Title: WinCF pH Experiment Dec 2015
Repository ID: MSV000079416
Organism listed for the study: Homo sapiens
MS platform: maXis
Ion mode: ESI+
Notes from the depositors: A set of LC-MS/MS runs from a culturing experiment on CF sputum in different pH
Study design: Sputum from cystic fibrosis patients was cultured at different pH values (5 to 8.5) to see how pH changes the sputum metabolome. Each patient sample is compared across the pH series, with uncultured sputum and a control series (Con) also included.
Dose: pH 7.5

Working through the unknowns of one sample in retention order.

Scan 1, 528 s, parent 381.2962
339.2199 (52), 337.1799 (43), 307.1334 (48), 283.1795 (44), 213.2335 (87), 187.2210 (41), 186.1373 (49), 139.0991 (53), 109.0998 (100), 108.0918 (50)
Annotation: Ion formula probably C21H42NaO4+. This ion alone may not settle the call.

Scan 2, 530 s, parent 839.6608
839.6653 (11, precursor), 837.6830 (15), 836.6114 (12), 779.6123 (14, C46H86NO6P+•), 778.6035 (14, C46H85NO6P+ (loss of C2H7NO)), 579.5327 (12), 577.5192 (14), 186.0779 (13), 185.0722 (12), 184.0712 (100)
Annotation: C48H92N2O7P+; most likely C48H88NO7P as [M+NH4]+. No structure assigned. Likely class: Glycerophospholipids.

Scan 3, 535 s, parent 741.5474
739.5721 (12), 680.4919 (14), 604.5278 (13, C38H70NO4+), 603.5345 (63), 602.5116 (12, C38H68NO4+), 601.5255 (12), 599.5029 (19), 556.5218 (13), 286.3069 (21), 184.0711 (100)
Annotation: Ion formula probably C41H78N2O7P+.
